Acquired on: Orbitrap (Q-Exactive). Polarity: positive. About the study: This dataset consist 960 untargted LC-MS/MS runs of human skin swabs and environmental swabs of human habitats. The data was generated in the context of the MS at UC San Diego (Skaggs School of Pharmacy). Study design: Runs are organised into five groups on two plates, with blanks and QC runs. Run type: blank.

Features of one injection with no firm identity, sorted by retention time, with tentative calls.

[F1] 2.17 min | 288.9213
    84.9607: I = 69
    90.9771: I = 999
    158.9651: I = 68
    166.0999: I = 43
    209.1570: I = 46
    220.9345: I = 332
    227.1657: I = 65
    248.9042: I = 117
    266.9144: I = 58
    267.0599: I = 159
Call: Reads as inorganic or metal-containing ion.

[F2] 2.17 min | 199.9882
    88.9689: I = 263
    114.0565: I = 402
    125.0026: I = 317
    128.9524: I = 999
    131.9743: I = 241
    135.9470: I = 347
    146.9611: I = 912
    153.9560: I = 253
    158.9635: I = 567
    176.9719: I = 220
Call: Reads as inorganic or metal-containing ion.

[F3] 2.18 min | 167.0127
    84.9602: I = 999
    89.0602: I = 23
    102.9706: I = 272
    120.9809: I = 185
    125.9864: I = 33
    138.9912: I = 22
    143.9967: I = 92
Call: Reads as inorganic or metal-containing ion.

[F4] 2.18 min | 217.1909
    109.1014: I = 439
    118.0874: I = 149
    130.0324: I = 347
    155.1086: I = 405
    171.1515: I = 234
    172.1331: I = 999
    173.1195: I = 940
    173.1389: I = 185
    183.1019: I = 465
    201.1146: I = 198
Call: Neutral losses: C2H7N to 172.1331. Fragments with one fitting formula: 172.1331 C9H18NO2+. Formula: undetermined. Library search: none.

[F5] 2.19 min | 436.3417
    149.0232: I = 999 (C8H5O3+)
    150.0285: I = 116
    167.0338: I = 209 (C8H7O4+)
    279.1624: I = 32
Call: Likely formula C26H42O4 ([M+NH4]+, ion C26H46NO4+).
Ranked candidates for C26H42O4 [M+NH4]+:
- Dinonyl phthalate, CCCCCCCCCOC(=O)c1ccccc1C(=O)OCCCCCCCCC (0.10)
- dinonan-2-yl benzene-1,3-dicarboxylate, CCCCCCCC(C)OC(=O)c1cccc(C(=O)OC(C)CCCCCCC)c1 (0.03)
- Di(2,6-dimethyl-4-heptyl) phthalate, CC(C)CC(CC(C)C)OC(=O)c1ccccc1C(=O)OC(CC(C)C)CC(C)C (0.03)
- none of these (0.84)

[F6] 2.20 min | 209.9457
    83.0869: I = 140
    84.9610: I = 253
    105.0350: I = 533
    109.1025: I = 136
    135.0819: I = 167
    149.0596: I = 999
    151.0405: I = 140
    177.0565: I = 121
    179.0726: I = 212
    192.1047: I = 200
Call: Formula: undetermined. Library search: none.

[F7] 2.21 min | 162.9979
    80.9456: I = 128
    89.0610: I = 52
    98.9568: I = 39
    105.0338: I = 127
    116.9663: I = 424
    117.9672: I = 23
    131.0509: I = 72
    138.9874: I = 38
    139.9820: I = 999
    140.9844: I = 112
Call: Reads as inorganic or metal-containing ion.

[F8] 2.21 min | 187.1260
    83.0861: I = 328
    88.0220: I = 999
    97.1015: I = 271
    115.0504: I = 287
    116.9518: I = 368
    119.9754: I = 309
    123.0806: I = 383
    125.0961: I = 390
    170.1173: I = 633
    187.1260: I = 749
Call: Tentative composition C9H19N2S+. This spectrum alone may not be enough to confirm it. Some main peaks are unassigned, so the spectrum may be mixed.

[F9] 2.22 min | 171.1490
    83.0860: I = 136 (C6H11+ (C3H8N2O lost))
    87.0557: I = 347 (C3H7N2O+ (C6H12 lost))
    88.9530: I = 102
    89.0714: I = 614 (C3H9N2O+ (C6H10 lost))
    109.1014: I = 942 (C8H13+ (CH6N2O lost))
    115.0503: I = 220
    130.9664: I = 91
    148.9768: I = 279
    155.1064: I = 141
    171.1489: I = 999 (C9H19N2O+ (precursor))
Call: Likely formula C9H18N2O ([M+H]+, ion C9H19N2O+).

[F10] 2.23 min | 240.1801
    89.0601: I = 704 (C4H9O2+)
    90.9780: I = 70
    133.0858: I = 330
    139.0494: I = 108
    148.9785: I = 115
    159.9701: I = 83
    176.9621: I = 250
    181.0517: I = 157
    195.1224: I = 999 (C8H19O5+ (C2H7N lost))
    223.1202: I = 117
Call: Likely formula C10H22O5 ([M+NH4]+, ion C10H26NO5+). This scan alone may not settle the call.
Ranked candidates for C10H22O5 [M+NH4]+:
- 3,6,9,12-Tetraoxatetradecan-1-ol, CCOCCOCCOCCOCCO (0.27)
- none of these (0.73)

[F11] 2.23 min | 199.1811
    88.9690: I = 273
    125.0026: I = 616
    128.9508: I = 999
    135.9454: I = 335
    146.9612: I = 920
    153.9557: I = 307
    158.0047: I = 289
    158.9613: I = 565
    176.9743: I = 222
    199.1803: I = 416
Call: Formula: undetermined. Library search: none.

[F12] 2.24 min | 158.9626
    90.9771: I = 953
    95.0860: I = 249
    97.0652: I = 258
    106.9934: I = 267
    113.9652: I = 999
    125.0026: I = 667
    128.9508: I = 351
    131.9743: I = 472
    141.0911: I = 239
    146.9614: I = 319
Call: Reads as inorganic or metal-containing ion.

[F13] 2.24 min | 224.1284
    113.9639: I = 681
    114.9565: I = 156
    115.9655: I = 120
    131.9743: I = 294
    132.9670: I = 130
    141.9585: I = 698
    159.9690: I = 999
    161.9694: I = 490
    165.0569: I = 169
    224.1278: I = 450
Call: The ion is C12H18NO3+. This scan alone may not settle the call. Some main peaks are unassigned, so the spectrum may be mixed.

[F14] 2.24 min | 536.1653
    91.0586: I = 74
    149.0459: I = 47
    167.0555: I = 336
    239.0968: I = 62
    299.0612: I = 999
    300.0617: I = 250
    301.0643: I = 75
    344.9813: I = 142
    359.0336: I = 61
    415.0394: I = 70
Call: Reads as siloxane background ion.

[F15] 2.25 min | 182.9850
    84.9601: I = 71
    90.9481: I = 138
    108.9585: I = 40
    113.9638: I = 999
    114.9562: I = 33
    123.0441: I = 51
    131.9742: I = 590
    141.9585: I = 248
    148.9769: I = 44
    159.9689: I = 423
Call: Reads as inorganic or metal-containing ion.

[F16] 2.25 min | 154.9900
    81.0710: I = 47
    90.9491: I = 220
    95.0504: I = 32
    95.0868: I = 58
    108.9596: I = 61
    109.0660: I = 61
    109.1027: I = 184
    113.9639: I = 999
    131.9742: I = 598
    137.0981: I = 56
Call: Probably not a sample metabolite as such: iron adduct ion, FeC4H7N2O+.

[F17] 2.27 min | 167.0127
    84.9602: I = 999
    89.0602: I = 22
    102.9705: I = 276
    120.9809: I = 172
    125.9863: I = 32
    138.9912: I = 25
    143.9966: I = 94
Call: Reads as inorganic or metal-containing ion.

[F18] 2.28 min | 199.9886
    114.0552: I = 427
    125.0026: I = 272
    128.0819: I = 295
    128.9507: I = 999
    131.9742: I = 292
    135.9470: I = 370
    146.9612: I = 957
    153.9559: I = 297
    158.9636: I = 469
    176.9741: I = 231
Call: Reads as inorganic or metal-containing ion.

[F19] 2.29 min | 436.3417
    149.0232: I = 999 (C8H5O3+)
    150.0264: I = 107
    167.0339: I = 176 (C8H7O4+)
    279.1613: I = 24
Call: Likely formula C26H42O4 ([M+NH4]+, ion C26H46NO4+).
Ranked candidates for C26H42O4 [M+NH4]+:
- Dinonyl phthalate, CCCCCCCCCOC(=O)c1ccccc1C(=O)OCCCCCCCCC (0.10)
- dinonan-2-yl benzene-1,3-dicarboxylate, CCCCCCCC(C)OC(=O)c1cccc(C(=O)OC(C)CCCCCCC)c1 (0.03)
- Di(2,6-dimethyl-4-heptyl) phthalate, CC(C)CC(CC(C)C)OC(=O)c1ccccc1C(=O)OC(CC(C)C)CC(C)C (0.03)
- none of these (0.84)

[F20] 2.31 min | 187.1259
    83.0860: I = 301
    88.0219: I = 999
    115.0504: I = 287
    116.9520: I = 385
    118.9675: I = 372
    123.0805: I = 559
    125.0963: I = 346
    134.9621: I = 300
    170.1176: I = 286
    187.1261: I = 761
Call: Tentative composition C9H19N2S+. This spectrum alone may not be enough to confirm it. Some main peaks are unassigned, so the spectrum may be mixed.

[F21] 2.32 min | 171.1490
    83.0860: I = 136 (C6H11+ (C3H8N2O lost))
    87.0557: I = 291 (C3H7N2O+ (C6H12 lost))
    88.9530: I = 79
    89.0714: I = 530 (C3H9N2O+ (C6H10 lost))
    109.1014: I = 999 (C8H13+ (CH6N2O lost))
    115.0503: I = 194
    130.9663: I = 76
    148.9768: I = 232
    155.1064: I = 149
    171.1490: I = 898 (C9H19N2O+ (precursor))
Call: Likely formula C9H18N2O ([M+H]+, ion C9H19N2O+).

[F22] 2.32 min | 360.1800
    105.0337: I = 408 (C7H5O+)
    120.0476: I = 30
    149.0614: I = 55
    162.1211: I = 27
    163.0751: I = 999 (C10H11O2+)
    164.0811: I = 146
    276.0301: I = 29
    307.0351: I = 32
Call: [M+NH4]+ of C20H22O5; best candidate, uncertain: Di(propylene glycol) dibenzoate, CC(COCC(C)OC(=O)c1ccccc1)OC(=O)c1ccccc1.
Ranked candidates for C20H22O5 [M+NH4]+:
- Di(propylene glycol) dibenzoate, CC(COCC(C)OC(=O)c1ccccc1)OC(=O)c1ccccc1 (0.63)
- 2-(2-benzoyloxypropoxy)propyl benzoate, CC(COC(=O)c1ccccc1)OCC(C)OC(=O)c1ccccc1 (0.14)
- 2-(1-benzoyloxypropan-2-yloxy)propyl benzoate, CC(COC(=O)c1ccccc1)OC(C)COC(=O)c1ccccc1 (0.06)
- 3-(3-benzoyloxypropoxy)propyl benzoate, O=C(OCCCOCCCOC(=O)c1ccccc1)c1ccccc1 (0.04)
- none of these (0.13)

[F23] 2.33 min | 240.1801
    89.0602: I = 551 (C4H9O2+)
    90.9779: I = 106
    133.0860: I = 428
    148.9777: I = 76
    176.9599: I = 202
    177.1138: I = 63
    177.9812: I = 86
    181.0519: I = 169
    195.1225: I = 999 (C8H19O5+ (C2H7N lost))
    223.1187: I = 89
Call: Likely formula C10H22O5 ([M+NH4]+, ion C10H26NO5+). This scan alone may not settle the call.
Ranked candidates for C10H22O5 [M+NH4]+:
- 3,6,9,12-Tetraoxatetradecan-1-ol, CCOCCOCCOCCOCCO (0.27)
- none of these (0.73)

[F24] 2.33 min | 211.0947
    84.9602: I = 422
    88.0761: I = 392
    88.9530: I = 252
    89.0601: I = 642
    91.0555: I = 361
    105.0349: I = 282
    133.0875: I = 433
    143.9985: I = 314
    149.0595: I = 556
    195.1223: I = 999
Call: Fragments with one fitting formula: 89.0601 C4H9O2+, 88.0761 C4H10NO+. Commonly read as 89.0601 (polyethylene glycol unit), though other structures fit. Formula: undetermined. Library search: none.

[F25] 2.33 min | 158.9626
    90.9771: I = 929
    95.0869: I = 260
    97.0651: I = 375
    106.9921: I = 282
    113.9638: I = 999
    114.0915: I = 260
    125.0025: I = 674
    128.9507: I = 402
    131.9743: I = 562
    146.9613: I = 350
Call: Reads as inorganic or metal-containing ion.

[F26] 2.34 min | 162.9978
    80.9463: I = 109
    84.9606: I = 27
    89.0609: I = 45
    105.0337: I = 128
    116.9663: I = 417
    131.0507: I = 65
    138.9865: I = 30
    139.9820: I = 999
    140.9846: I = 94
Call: Reads as inorganic or metal-containing ion.

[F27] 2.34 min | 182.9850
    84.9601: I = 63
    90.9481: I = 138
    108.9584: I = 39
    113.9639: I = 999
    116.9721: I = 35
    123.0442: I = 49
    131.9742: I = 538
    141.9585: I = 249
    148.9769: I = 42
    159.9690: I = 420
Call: Reads as inorganic or metal-containing ion.

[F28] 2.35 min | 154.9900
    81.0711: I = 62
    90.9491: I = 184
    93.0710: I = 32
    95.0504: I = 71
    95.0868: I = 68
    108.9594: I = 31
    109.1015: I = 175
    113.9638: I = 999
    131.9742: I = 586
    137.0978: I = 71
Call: Probably not a sample metabolite as such: iron adduct ion, FeC4H7N2O+.

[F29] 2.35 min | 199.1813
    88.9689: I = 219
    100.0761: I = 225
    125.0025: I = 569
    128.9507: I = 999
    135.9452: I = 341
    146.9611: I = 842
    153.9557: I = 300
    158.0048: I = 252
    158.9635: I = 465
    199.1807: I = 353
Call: Fragments with one fitting formula: 100.0761 C5H10NO+. Formula: undetermined. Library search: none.

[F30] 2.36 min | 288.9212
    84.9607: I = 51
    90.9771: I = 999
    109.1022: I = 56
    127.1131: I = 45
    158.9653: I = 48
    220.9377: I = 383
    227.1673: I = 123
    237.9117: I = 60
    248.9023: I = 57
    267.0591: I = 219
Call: Reads as inorganic or metal-containing ion.

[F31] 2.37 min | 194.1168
    89.0602: I = 147
    107.0495: I = 32 (C7H7O+ (C4H9NO lost))
    109.9590: I = 32
    113.9638: I = 55
    131.9740: I = 42
    133.0860: I = 46
    135.0440: I = 378 (C8H7O2+ (C3H9N lost))
    136.0489: I = 35
    163.0410: I = 42
    194.1172: I = 999 (C11H16NO2+ (precursor))
Call: The ion is C11H16NO2+. This scan alone may not settle the call.

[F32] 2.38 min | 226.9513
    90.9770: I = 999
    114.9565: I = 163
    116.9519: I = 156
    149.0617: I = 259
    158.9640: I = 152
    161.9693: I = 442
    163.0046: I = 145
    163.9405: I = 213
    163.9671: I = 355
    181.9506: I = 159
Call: Reads as inorganic or metal-containing ion.

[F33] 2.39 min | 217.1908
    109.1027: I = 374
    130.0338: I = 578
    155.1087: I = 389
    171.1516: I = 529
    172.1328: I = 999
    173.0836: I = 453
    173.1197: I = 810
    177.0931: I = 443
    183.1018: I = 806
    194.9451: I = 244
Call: Tentative composition C11H25N2O2+.

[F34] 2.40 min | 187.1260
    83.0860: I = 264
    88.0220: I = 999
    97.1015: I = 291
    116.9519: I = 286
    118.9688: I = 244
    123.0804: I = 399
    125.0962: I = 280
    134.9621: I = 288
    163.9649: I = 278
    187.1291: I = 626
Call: Fragments with one fitting formula: 97.1015 C7H13+, 83.0860 C6H11+. Formula: undetermined. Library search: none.
